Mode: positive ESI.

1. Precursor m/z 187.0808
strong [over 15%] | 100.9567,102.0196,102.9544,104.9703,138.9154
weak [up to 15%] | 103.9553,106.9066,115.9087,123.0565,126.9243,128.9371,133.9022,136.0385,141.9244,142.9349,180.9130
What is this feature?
Reads as inorganic or metal-containing ion. This scan alone may not settle the call. (p = 0.78). Retention 1089 s.

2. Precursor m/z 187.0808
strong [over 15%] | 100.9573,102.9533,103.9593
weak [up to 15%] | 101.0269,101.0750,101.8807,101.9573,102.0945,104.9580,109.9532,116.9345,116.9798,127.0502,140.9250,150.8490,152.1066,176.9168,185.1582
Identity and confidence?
Reads as inorganic or metal-containing ion. (p = 0.80). Retention 1095 s.

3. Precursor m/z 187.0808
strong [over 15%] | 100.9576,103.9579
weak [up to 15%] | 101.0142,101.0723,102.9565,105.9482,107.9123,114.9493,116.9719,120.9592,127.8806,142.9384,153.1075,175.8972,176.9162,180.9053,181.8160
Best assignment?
Reads as inorganic or metal-containing ion. This scan alone may not settle the call. (p = 0.78). Retention 1099 s.

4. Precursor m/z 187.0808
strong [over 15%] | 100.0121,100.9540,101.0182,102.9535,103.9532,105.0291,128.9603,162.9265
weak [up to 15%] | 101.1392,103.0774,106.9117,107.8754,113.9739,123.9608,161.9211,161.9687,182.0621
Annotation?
Reads as inorganic or metal-containing ion. This scan alone may not settle the call. (p = 0.78). Retention 1105 s.

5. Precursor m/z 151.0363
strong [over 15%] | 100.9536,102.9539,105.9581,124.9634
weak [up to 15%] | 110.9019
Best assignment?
Reads as inorganic or metal-containing ion. This scan alone may not settle the call. (p = 0.78). Retention 1109 s.

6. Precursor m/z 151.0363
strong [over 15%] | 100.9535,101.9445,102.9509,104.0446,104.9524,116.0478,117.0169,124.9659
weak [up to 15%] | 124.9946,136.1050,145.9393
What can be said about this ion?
Reads as inorganic or metal-containing ion. This scan alone may not settle the call. (p = 0.78). Retention 1113 s.

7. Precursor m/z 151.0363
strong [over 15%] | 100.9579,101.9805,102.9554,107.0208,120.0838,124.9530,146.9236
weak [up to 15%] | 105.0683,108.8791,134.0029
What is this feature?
Reads as inorganic or metal-containing ion. This scan alone may not settle the call. (p = 0.78). Retention 1119 s.

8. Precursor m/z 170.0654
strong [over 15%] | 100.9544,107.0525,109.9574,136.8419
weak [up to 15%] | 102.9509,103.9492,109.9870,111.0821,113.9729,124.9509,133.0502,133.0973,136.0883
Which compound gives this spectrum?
No confident match or formula. Retention 1125 s.

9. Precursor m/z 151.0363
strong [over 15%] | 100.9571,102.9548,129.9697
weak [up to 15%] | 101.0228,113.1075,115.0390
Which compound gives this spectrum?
Reads as inorganic or metal-containing ion. This scan alone may not settle the call. (p = 0.78). Retention 1129 s.

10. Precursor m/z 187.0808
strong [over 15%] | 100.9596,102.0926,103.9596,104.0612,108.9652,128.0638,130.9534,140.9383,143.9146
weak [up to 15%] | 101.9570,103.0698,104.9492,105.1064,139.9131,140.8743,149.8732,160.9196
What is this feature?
Reads as inorganic or metal-containing ion. This scan alone may not settle the call. (p = 0.78). Retention 1137 s.

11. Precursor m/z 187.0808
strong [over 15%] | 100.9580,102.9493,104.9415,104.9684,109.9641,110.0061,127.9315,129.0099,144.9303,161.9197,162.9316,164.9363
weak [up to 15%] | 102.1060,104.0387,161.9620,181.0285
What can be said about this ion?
Reads as inorganic or metal-containing ion. This scan alone may not settle the call. (p = 0.78). Retention 1143 s.

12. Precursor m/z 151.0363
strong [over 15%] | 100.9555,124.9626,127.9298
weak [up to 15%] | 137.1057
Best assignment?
Reads as inorganic or metal-containing ion. This scan alone may not settle the call. (p = 0.78). Retention 1143 s.

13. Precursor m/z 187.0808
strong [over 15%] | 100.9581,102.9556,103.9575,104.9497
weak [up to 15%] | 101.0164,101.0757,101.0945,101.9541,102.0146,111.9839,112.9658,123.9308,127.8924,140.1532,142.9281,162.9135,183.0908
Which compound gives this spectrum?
Reads as inorganic or metal-containing ion. (p = 0.80). Retention 1147 s.

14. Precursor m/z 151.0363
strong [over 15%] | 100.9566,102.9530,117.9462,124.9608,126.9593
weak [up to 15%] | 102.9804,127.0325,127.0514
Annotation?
Reads as inorganic or metal-containing ion. (p = 0.80). Retention 1151 s.

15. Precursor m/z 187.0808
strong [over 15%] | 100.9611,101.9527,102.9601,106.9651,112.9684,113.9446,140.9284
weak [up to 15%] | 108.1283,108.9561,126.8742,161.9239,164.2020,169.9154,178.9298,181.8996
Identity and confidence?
Reads as inorganic or metal-containing ion. This scan alone may not settle the call. (p = 0.78). Retention 1157 s.

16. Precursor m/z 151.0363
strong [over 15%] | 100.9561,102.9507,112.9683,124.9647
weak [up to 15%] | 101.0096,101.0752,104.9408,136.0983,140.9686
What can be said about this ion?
Reads as inorganic or metal-containing ion. (p = 0.80). Retention 1175 s.

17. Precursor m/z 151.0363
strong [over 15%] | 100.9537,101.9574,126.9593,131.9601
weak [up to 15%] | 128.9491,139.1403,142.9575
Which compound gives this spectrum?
Reads as inorganic or metal-containing ion. This scan alone may not settle the call. (p = 0.78). Retention 1182 s.

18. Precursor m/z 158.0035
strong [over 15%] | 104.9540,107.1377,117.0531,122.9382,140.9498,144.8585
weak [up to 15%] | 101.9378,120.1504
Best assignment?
Reads as inorganic or metal-containing ion. (p = 0.65). Retention 1196 s.

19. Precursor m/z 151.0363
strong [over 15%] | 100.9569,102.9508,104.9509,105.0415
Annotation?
Reads as inorganic or metal-containing ion. This scan alone may not settle the call. (p = 0.78). Retention 1255 s.

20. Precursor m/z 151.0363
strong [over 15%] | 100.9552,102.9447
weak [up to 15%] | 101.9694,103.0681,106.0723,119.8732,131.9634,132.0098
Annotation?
Reads as inorganic or metal-containing ion. This scan alone may not settle the call. (p = 0.78). Retention 1263 s.

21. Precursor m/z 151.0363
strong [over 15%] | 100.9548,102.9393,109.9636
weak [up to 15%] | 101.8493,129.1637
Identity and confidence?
Reads as inorganic or metal-containing ion. This scan alone may not settle the call. (p = 0.78). Retention 1301 s.

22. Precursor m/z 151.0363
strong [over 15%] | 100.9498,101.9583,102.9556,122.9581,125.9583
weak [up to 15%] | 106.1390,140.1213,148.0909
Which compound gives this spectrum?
Reads as inorganic or metal-containing ion. This scan alone may not settle the call. (p = 0.78). Retention 1332 s.

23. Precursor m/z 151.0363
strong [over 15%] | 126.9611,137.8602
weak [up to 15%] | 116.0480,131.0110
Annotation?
Reads as inorganic or metal-containing ion. This scan alone may not settle the call. (p = 0.78). Retention 1348 s.

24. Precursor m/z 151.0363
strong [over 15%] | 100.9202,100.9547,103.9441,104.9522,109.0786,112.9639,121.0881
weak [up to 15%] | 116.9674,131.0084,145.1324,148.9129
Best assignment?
Reads as inorganic or metal-containing ion. This scan alone may not settle the call. (p = 0.78). Retention 1358 s.

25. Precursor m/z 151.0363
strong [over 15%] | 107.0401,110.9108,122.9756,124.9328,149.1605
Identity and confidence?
Reads as inorganic or metal-containing ion. This scan alone may not settle the call. (p = 0.78). Retention 1362 s.

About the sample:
MS platform: 6530 QTOF/MS
Run details: run type: blank
Project: sildenafil citrate in vitro metabolism data at human, rat, mouse, monkey, dog microsome
Keywords: sildenafil, liver microsome, metabolite, metabolism
